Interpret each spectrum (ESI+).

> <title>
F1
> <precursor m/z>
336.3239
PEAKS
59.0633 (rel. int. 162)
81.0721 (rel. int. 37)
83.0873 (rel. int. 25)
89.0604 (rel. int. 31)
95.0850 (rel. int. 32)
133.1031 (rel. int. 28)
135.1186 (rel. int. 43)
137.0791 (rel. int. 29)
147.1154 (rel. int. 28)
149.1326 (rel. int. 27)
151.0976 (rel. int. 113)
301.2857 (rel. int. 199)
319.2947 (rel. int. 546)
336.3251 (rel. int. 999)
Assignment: Composition C22H42NO+; not identified further. This scan alone may not settle the call. It comes off at 1.7 min.

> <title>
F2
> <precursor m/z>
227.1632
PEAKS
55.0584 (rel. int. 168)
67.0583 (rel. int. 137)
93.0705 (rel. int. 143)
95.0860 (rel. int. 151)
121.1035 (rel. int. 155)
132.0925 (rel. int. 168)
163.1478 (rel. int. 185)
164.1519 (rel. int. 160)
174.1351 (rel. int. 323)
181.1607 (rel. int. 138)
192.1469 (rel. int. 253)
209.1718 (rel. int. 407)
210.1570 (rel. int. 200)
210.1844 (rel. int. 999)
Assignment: Composition C13H23O3+; not identified further. This ion alone may not settle the call. It comes off at 3.2 min.

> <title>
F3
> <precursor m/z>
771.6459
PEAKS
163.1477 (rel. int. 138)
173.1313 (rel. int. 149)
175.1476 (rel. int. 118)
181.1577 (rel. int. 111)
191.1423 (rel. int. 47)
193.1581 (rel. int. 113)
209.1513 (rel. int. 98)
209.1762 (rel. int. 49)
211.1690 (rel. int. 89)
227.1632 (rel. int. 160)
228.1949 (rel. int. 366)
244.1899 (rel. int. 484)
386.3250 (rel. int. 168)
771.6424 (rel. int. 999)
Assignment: By mass alone: 163.1477 C12H19+. It comes off at 3.2 min.

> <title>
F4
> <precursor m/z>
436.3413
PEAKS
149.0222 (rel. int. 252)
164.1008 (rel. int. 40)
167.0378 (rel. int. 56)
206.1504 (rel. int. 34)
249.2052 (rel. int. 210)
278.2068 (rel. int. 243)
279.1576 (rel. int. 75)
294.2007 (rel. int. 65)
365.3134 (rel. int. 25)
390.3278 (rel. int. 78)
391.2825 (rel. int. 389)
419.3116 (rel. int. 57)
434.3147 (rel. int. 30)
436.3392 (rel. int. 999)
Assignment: Likely formula C26H42O4 ([M+NH4]+, ion C26H46NO4+). Class: Benzene and substituted derivatives. This scan alone may not settle the call. (p = 0.88). It comes off at 3.9 min.
Annotated peaks: 149.0222 C8H5O3+; 249.2052 C13H29O4+ (C13H17N lost); 279.1576 C16H23O4+ (C10H23N lost); 391.2825 C24H39O4+ (C2H7N lost); 436.3392 precursor

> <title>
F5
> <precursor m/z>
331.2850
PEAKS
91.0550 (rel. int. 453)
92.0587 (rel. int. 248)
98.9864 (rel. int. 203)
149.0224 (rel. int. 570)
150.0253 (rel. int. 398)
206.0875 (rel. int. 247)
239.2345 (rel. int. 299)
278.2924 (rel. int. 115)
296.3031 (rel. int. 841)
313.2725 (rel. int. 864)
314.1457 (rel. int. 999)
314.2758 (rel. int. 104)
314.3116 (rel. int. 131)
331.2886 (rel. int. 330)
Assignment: Composition C19H39O4+; not identified further. It comes off at 2.6 min.

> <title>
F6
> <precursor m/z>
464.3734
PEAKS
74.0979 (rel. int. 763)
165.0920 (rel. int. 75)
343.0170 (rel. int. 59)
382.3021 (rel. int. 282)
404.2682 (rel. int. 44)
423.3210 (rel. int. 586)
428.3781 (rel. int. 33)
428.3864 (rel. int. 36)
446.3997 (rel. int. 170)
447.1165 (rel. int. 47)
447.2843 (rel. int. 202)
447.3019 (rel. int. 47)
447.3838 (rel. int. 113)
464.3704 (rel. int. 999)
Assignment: Reads as siloxane background ion. This scan alone may not settle the call. (p = 0.92). It comes off at 3.7 min.

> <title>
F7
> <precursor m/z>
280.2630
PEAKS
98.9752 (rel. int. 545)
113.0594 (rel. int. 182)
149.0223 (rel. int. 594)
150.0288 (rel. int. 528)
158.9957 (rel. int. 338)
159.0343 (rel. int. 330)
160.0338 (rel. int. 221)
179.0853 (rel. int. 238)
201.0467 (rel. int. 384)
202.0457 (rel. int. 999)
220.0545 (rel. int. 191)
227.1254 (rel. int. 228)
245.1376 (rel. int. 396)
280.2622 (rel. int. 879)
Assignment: Best ion formula, uncertain: C18H34NO+. This scan alone may not settle the call. It comes off at 2.3 min.

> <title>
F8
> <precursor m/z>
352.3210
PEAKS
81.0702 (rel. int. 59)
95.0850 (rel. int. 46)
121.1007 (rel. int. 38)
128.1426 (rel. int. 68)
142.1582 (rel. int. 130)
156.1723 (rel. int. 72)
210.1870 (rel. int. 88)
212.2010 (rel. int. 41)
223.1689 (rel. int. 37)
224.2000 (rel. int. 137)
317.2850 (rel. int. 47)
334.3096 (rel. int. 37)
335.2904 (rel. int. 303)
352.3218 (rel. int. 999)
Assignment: Composition C22H42NO2+; not identified further. (p = 0.95). It comes off at 1.9 min.
Annotated peaks: 81.0702 C6H9+; 95.0850 C7H11+; 121.1007 C9H13+; 128.1426 C8H18N+; 142.1582 C9H20N+; 212.2010 C13H26NO+ (C9H16O lost); 223.1689 C14H23O2+ (C8H19N lost); 224.2000 C14H26NO+ (C8H16O lost); 317.2850 C22H37O+ (H2O + NH3 lost); 334.3096 C22H40NO+ (H2O lost); 352.3218 precursor

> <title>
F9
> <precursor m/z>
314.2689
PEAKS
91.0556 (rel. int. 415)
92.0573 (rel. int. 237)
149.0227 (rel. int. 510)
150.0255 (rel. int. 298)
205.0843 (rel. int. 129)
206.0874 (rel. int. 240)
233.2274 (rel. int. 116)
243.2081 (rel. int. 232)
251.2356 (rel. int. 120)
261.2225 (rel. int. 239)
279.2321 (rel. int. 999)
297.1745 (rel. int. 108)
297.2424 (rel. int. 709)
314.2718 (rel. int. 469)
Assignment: Likely formula C18H32O3 ([M+NH4]+, ion C18H36NO3+). This scan alone may not settle the call. (p = 0.86). It comes off at 1.0 min.
Annotated peaks: 233.2274 C17H29+ (CH7NO3 lost); 251.2356 C17H31O+ (CH5NO2 lost); 261.2225 C18H29O+ (2 H2O + NH3 lost); 279.2321 C18H31O2+ (H2O + NH3 lost); 297.2424 C18H33O3+ (NH3 lost); 314.2718 precursor

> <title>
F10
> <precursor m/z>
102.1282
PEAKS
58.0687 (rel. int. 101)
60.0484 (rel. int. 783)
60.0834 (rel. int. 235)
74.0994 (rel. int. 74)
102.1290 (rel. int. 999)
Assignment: Best ion formula, uncertain: C6H16N+. Some main peaks are unassigned, so the spectrum may be mixed. It comes off at 4.7 min.

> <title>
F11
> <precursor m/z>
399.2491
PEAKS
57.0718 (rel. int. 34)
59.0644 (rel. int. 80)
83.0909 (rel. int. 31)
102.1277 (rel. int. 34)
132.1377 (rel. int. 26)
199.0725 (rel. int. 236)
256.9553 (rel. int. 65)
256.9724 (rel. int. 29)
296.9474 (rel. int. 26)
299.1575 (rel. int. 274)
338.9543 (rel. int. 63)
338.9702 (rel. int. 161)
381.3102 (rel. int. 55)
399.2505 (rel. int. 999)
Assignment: Best ion formula, uncertain: C18H40O7P+. This scan alone may not settle the call. It comes off at 2.8 min.

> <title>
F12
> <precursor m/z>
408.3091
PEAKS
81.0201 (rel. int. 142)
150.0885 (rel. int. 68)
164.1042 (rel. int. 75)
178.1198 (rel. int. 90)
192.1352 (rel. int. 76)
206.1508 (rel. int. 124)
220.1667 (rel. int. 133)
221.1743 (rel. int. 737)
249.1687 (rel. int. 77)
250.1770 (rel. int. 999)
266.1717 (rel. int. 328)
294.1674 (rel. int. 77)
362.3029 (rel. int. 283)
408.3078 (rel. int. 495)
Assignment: Composition C24H42NO4+; not identified further. Class: Benzene and substituted derivatives. This scan alone may not settle the call. (p = 0.93). It comes off at 3.2 min.
Annotated peaks: 221.1743 C11H25O4+ (C13H17N lost); 294.1674 C16H24NO4+ (C8H18 lost); 362.3029 C23H40NO2+ (CH2O2 lost); 408.3078 precursor

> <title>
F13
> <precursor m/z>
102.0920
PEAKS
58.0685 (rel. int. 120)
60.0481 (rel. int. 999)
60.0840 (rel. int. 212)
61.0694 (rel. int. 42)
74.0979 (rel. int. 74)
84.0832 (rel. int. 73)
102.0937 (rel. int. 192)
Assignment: Best ion formula, uncertain: C5H12NO+. It comes off at 0.9 min.

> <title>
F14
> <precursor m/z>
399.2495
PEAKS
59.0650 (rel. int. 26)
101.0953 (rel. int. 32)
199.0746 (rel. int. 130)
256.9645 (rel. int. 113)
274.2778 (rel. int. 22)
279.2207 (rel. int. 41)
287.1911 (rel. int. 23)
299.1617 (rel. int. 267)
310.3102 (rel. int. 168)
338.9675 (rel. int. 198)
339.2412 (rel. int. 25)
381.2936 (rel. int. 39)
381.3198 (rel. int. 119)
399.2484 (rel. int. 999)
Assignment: Likely Tri(butoxyethyl)phosphate, CCCCOCCOP(=O)(OCCOCCCC)OCCOCCCC or a close isomer (C18H39O7P, [M+H]+). It comes off at 2.3 min.

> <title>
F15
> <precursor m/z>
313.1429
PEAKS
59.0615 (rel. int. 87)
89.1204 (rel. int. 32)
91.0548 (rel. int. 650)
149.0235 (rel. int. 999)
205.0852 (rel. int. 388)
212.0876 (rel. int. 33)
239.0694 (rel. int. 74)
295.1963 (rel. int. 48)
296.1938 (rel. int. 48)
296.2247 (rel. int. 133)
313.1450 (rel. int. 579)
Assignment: Likely Benzyl butyl phthalate, CCCCOC(=O)c1ccccc1C(=O)OCc1ccccc1 or a close isomer (C19H20O4, [M+H]+). Class: Benzene and substituted derivatives. (p = 0.79). It comes off at 2.4 min.
Structure candidates for C19H20O4 [M+H]+, most likely first: Benzyl butyl phthalate, CCCCOC(=O)c1ccccc1C(=O)OCc1ccccc1 0.44; other 0.56
Annotated peaks: 91.0548 C7H7+; 149.0235 C8H5O3+ (C11H16O lost); 205.0852 C12H13O3+ (C7H8O lost); 239.0694 C15H11O3+ (C4H10O lost); 313.1450 precursor

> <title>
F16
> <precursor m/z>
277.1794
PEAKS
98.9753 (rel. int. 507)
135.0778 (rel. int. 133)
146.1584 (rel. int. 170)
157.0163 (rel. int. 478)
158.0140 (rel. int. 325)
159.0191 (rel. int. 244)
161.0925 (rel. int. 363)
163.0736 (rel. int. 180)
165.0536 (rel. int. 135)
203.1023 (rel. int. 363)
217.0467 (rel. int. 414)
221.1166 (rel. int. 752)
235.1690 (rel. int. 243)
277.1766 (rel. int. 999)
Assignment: Neutral losses: C2H2O to 235.1690, C4H8 to 221.1166. It comes off at 1.0 min.

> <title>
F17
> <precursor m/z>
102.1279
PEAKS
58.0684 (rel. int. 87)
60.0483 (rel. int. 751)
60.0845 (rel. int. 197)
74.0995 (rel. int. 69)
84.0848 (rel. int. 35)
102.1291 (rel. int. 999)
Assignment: Best ion formula, uncertain: C6H16N+. It comes off at 2.4 min.

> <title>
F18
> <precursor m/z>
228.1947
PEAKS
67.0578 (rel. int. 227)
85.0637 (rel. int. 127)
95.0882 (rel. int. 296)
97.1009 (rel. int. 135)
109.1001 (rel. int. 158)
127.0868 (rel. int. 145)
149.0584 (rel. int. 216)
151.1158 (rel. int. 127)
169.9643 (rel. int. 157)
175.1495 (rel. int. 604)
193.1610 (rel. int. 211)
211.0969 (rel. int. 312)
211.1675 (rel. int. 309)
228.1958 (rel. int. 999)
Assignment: Likely formula C13H25NO2 ([M+H]+, ion C13H26NO2+). It comes off at 2.4 min.

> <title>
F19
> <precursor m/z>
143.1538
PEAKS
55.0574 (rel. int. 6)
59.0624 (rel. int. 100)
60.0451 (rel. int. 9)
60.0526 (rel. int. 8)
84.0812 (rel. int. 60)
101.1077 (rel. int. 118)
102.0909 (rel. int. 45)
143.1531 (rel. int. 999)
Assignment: Likely formula C8H18N2 ([M+H]+, ion C8H19N2+). Class: Organonitrogen compounds. (p = 0.87). It comes off at 2.3 min.
Structure candidates for C8H18N2 [M+H]+, most likely first: N,N'-di(propan-2-yl)ethene-1,2-diamine, CC(C)NC=CNC(C)C 0.06; N,N'-di(propan-2-yl)ethanimidamide, CC(=NC(C)C)NC(C)C 0.06; other 0.88
Annotated peaks: 84.0812 C5H10N+ (C3H9N lost); 101.1077 C5H13N2+ (C3H6 lost); 143.1531 precursor

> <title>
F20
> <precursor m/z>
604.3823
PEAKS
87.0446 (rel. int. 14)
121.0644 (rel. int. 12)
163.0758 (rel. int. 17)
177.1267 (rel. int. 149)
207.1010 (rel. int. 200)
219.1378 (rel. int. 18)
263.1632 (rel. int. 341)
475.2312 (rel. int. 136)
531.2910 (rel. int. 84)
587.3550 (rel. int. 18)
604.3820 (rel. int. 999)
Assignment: [M+NH4]+ of C34H50O8, probably Cc1cc(CCC(=O)OCCOCCOCCOC(=O)CCc2cc(C)c(O)c(C(C)(C)C)c2)cc(C(C)(C)C)c1O. Class: Benzene and substituted derivatives. (p = 0.81). It comes off at 1.1 min.
Structure candidates for C34H50O8 [M+NH4]+, most likely first: Cc1cc(CCC(=O)OCCOCCOCCOC(=O)CCc2cc(C)c(O)c(C(C)(C)C)c2)cc(C(C)(C)C)c1O 0.81; Cc1cc(O)c(C(C)(C)C)cc1CCC(=O)OCCOCCOCCOC(=O)CCc1cc(C(C)(C)C)c(O)cc1C 0.05; other 0.14
Annotated peaks: 87.0446 C4H7O2+; 163.0758 C10H11O2+; 177.1267 C12H17O+; 207.1010 C12H15O3+; 219.1378 C14H19O2+; 263.1632 C16H23O3+; 475.2312 C26H35O8+ (C8H19N lost); 531.2910 C30H43O8+ (C4H11N lost); 587.3550 C34H51O8+ (NH3 lost); 604.3820 precursor

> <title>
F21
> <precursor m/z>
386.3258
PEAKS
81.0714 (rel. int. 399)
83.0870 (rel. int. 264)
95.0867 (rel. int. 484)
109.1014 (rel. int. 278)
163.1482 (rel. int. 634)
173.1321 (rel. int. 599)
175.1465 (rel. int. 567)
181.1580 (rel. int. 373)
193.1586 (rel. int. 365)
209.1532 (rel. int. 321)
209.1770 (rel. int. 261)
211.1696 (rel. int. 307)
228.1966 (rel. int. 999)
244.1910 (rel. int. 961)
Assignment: Best ion formula, uncertain: C22H44NO4+. This scan alone may not settle the call. (p = 0.68). It comes off at 3.2 min.
Annotated peaks: 95.0867 C7H11+; 109.1014 C8H13+; 163.1482 C12H19+; 173.1321 C13H17+; 181.1580 C12H21O+; 193.1586 C13H21O+ (C9H23NO3 lost); 209.1532 C13H21O2+ (C9H23NO2 lost); 211.1696 C13H23O2+ (C9H21NO2 lost); 228.1966 C13H26NO2+ (C9H18O2 lost); 244.1910 C13H26NO3+ (C9H18O lost)

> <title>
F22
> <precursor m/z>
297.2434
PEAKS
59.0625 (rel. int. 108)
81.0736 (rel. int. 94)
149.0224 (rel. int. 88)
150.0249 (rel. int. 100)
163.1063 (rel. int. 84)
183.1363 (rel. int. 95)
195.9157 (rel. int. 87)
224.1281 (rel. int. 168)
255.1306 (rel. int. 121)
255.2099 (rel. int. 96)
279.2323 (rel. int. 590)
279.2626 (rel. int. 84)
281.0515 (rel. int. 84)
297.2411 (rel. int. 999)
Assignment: Composition C18H33O3+; not identified further. This scan alone may not settle the call. It comes off at 0.8 min.

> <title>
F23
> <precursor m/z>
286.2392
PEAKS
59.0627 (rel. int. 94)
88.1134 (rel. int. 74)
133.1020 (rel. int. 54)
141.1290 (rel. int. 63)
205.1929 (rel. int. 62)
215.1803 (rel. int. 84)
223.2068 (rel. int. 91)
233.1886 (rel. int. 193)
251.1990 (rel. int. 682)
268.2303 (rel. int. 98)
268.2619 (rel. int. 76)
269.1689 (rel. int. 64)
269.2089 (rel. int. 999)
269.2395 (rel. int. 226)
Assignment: Candidate ion formulas, none certain: C16H32NO3+ 0.87. Top candidate: [M+H]+ of C16H31NO3. If C16H32NO3+: fragments: 269.2089 C16H29O3+, 251.1990 C16H27O2+, 233.1886 C16H25O+, 223.2068 C15H27O+, 215.1803 C16H23+, 133.1020 C10H13+. It comes off at 1.3 min.

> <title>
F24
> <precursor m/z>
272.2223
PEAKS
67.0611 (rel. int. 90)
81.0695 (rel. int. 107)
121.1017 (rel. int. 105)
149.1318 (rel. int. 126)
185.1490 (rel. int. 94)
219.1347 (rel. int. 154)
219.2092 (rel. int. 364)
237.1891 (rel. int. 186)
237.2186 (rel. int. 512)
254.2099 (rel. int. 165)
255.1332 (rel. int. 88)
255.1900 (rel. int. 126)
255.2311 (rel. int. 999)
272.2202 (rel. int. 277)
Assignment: Best ion formula, uncertain: C15H30NO3+. This ion alone may not settle the call. Some main peaks are unassigned, so the spectrum may be mixed. It comes off at 3.9 min.

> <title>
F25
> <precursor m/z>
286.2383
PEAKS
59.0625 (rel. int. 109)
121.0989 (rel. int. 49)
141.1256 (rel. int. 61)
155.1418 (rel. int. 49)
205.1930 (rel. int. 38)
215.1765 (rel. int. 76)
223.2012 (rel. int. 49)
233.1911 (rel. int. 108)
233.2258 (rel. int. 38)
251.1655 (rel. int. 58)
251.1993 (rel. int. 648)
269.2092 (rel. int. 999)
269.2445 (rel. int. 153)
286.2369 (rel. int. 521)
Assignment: Best ion formula, uncertain: C16H32NO3+. This ion alone may not settle the call. (p = 0.59). It comes off at 1.2 min.
Annotated peaks: 155.1418 C10H19O+ (C6H13NO2 lost); 233.1911 C16H25O+ (2 H2O + NH3 lost); 251.1993 C16H27O2+ (H2O + NH3 lost); 269.2092 C16H29O3+ (NH3 lost); 286.2369 precursor

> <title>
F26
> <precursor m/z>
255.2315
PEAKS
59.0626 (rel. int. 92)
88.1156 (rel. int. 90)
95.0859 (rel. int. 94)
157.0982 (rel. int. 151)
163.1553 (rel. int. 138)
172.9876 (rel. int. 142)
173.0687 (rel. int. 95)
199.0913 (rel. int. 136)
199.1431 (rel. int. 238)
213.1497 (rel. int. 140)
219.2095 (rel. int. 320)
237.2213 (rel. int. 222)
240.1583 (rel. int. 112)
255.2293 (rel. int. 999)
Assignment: Composition C16H31O2+; not identified further. It comes off at 2.5 min.

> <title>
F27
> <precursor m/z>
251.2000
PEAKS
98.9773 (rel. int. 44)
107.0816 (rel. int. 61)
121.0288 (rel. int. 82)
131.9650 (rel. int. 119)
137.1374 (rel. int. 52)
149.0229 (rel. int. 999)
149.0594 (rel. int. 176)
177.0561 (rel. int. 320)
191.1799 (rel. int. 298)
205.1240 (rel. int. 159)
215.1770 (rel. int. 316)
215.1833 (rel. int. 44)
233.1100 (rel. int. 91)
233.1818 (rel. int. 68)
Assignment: Best ion formula, uncertain: C16H27O2+. It comes off at 1.2 min.

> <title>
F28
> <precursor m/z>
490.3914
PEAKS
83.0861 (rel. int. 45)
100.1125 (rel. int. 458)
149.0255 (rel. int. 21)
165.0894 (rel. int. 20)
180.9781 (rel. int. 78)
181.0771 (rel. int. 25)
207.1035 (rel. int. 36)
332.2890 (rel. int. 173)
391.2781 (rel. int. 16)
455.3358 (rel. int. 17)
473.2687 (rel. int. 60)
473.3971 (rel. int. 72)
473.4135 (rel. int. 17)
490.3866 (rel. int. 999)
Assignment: Best ion formula, uncertain: C30H52NO4+. Class: Steroids and steroid derivatives. This scan alone may not settle the call. (p = 0.83). It comes off at 3.6 min.
Structure candidates for C30H51NO4 [M+H]+, most likely first: CC(CCC(=O)NC1CCCCC1)C1CCC2C3C(O)CC4CC(O)CCC4(C)C3CC(O)C12C 0.06; CCCCCCNC(=O)CCC(C)C1CCC2C3C(O)CC4CC(O)CCC4(C)C3CC(=O)C12C (in silico) 0.03; CC(CCC(=O)NC1CCCCC1)C1CCC2C3C(O)C(O)C4CC(O)CCC4(C)C3CCC12C (in silico) 0.03; other 0.88
Annotated peaks: 83.0861 C6H11+; 100.1125 C6H14N+; 490.3866 precursor

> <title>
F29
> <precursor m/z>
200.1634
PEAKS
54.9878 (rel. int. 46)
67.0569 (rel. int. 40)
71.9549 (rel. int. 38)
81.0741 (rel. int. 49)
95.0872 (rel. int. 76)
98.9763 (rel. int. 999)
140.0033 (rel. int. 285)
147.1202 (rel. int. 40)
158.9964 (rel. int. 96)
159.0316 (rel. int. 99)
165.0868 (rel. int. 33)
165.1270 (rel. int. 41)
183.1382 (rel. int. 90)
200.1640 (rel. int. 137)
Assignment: Best ion formula, uncertain: C11H22NO2+. The call may need more than this one scan. Some main peaks are unassigned, so the spectrum may be mixed. It comes off at 2.2 min.

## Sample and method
Organism or sample type: Homo sapiens
Genotype: scrambled shRNA control
Material: cultured cells
Strain: GSC 8-11
Study: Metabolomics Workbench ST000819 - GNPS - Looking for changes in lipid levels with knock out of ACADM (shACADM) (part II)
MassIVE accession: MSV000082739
